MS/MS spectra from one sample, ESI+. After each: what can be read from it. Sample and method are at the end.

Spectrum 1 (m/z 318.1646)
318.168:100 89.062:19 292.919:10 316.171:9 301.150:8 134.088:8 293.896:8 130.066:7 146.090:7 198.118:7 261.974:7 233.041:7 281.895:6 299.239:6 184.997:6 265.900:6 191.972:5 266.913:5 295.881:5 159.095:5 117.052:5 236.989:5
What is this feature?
Best ion formula, uncertain: C13H24N3O6+. The call may need more than this one scan. RT = 127 s

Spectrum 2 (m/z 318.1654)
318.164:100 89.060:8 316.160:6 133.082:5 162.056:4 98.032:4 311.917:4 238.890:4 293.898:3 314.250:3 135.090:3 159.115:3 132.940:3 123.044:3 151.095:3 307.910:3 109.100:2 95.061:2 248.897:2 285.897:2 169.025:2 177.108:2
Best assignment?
Small ions: 123.044 C7H7O2+, 109.100 C8H13+, 89.060 C4H9O2+. Commonly read as 89.060 (polyethylene glycol unit), though other structures fit. No formula scored well. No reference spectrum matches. RT = 133 s

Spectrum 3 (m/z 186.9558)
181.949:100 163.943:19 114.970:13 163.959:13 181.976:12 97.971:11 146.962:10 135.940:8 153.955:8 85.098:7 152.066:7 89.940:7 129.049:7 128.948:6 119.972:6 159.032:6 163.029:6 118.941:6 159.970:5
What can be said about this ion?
Reads as inorganic or metal-containing ion. Confidence 0.80. RT = 115 s

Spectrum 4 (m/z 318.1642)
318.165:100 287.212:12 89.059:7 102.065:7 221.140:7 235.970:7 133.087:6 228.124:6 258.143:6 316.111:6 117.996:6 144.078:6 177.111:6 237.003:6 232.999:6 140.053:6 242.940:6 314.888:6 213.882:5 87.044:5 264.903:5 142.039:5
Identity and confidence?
Precursor loses C2H4O2 to 258.143. Small ions: 102.065 C3H8N3O+, 89.059 C4H9O2+, 87.044 C4H7O2+. Commonly read as 89.059 (polyethylene glycol unit), though other structures fit. No formula scored well. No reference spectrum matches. RT = 130 s

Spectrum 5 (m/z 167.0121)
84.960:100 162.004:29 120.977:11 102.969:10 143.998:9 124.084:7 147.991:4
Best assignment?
Reads as inorganic or metal-containing ion. Confidence 0.80. RT = 101 s

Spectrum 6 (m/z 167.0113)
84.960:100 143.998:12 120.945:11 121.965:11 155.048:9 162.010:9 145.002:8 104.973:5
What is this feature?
Reads as inorganic or metal-containing ion. Confidence 0.80. RT = 109 s

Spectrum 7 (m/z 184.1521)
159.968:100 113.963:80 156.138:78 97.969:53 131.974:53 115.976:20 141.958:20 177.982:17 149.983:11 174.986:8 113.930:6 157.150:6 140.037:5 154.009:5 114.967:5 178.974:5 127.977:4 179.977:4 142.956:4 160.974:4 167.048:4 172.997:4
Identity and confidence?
Best ion formula, uncertain: C10H19N2O+. What was isolated is the M+1 isotope of that ion. RT = 116 s

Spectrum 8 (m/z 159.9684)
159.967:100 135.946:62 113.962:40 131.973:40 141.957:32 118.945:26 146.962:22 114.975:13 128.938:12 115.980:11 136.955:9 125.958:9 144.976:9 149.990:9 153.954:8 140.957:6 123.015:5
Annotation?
Reads as inorganic or metal-containing ion. A better scan would help confirm this. Confidence 0.78. RT = 113 s

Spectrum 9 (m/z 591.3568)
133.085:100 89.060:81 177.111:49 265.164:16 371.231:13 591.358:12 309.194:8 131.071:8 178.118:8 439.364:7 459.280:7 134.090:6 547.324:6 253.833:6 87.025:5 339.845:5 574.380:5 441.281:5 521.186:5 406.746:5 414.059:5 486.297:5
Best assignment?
Likely HO-PEG13-OH, OCCOCCOCCOCCOCCOCCOCCOCCOCCOCCOCCOCCOCCO (C26H54O14, [M+H]+). Class: Organooxygen compounds. Confidence 0.88. RT = 131 s.
Chance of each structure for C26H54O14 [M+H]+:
HO-PEG13-OH, OCCOCCOCCOCCOCCOCCOCCOCCOCCOCCOCCOCCOCCO 88%
something else 12%
Peaks:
591.358 precursor
459.280 C20H43O11+ (piece *OCCOCCOCCOCCOCCOCCOCCOCCOCCOCCO)
441.281 C24H41O7+ (C2H14O7 lost)
265.164 C12H25O6+ (piece *CCOCCOCCOCCOCCOCCO)
177.111 C8H17O4+ (piece *CCOCCOCCOCCO)
133.085 C6H13O3+ (piece *CCOCCOCCO)
131.071 C6H11O3+
89.060 C4H9O2+ (piece *CCOCCO)

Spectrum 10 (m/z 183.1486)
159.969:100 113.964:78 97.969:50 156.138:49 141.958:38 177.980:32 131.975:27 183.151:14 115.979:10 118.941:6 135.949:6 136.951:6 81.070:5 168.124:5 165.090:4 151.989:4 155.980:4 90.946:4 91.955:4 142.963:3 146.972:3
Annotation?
Ion C10H19N2O+, likely [M+H]+ of C10H18N2O; structure open. Some main peaks are unassigned, so the spectrum may be mixed. RT = 113 s

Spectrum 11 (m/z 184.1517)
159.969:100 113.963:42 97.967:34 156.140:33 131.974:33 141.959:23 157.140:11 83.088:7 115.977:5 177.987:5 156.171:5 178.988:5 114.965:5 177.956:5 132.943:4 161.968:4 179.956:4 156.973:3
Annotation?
Reads as inorganic or metal-containing ion. Confidence 0.80. RT = 127 s

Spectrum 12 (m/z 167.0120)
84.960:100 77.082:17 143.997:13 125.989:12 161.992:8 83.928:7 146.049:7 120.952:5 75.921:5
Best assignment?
Reads as inorganic or metal-containing ion. Confidence 0.80. RT = 120 s

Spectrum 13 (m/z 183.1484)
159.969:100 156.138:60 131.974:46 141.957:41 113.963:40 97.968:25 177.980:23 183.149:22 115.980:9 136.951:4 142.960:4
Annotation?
Ion C10H19N2O+, likely [M+H]+ of C10H18N2O; structure open. Some main peaks are unassigned, so the spectrum may be mixed. RT = 114 s

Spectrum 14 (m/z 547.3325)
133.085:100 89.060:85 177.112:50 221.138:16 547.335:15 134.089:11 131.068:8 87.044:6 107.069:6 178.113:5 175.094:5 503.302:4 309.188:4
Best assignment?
Likely dodecaethylene glycol, OCCOCCOCCOCCOCCOCCOCCOCCOCCOCCOCCOCCO (C24H50O13, [M+H]+). Class: Organooxygen compounds. Confidence 0.70. RT = 106 s.
Chance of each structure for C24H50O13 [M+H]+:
dodecaethylene glycol, OCCOCCOCCOCCOCCOCCOCCOCCOCCOCCOCCOCCO 70%
something else 30%
Peaks:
547.335 precursor
221.138 C10H21O5+ (piece *CCOCCOCCOCCOCCO)
177.112 C8H17O4+ (piece *CCOCCOCCOCCO)
133.085 C6H13O3+ (piece *CCOCCOCCO)
107.069 C4H11O3+ (piece *OCCOCCO)
89.060 C4H9O2+ (piece *CCOCCO)
87.044 C4H7O2+

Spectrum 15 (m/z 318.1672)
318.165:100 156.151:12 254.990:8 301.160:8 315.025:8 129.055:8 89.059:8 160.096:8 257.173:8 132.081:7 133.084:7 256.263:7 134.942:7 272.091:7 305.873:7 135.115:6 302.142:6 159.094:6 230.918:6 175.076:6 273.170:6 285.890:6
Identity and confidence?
Best ion formula, uncertain: C13H24N3O6+. The call may need more than this one scan. RT = 128 s

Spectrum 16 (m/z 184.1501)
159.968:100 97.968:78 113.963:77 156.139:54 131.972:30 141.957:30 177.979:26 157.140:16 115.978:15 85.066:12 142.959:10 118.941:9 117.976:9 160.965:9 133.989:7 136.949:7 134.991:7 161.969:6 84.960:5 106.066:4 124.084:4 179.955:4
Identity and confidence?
Reads as inorganic or metal-containing ion. Confidence 0.80. RT = 117 s

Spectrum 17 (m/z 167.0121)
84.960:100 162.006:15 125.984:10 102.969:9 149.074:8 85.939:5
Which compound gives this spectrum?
Reads as inorganic or metal-containing ion. Confidence 0.80. RT = 107 s

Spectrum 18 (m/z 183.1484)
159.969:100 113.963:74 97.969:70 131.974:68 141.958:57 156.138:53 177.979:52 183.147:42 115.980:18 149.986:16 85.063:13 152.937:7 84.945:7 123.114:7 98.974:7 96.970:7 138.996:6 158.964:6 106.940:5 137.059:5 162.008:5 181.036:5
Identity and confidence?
Best ion formula, uncertain: C10H19N2O+. A better scan would help confirm this. Some main peaks are unassigned, so the spectrum may be mixed. RT = 112 s

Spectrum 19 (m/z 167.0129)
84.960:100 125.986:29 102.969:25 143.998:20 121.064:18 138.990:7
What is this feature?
Reads as inorganic or metal-containing ion. Confidence 0.80. RT = 112 s

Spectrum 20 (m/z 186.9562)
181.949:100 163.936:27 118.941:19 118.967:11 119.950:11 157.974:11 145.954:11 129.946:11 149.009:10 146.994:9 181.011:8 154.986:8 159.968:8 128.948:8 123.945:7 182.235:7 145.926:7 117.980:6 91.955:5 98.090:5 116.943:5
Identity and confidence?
Reads as inorganic or metal-containing ion. A better scan would help confirm this. Confidence 0.78. RT = 118 s

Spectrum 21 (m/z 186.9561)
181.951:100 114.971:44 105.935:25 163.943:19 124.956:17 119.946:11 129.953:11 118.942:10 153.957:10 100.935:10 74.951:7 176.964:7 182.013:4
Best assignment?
Reads as inorganic or metal-containing ion. A better scan would help confirm this. Confidence 0.78. RT = 121 s

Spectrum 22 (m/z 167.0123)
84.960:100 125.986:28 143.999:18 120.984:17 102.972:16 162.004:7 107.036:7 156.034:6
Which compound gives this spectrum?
Reads as inorganic or metal-containing ion. Confidence 0.80. RT = 113 s

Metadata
Sample origin: Homo sapiens
MS platform: maXis
Study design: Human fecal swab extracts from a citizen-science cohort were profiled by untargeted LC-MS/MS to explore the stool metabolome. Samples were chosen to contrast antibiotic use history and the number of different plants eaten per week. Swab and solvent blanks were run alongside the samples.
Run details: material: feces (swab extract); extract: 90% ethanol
Project: AMG 500 09202016
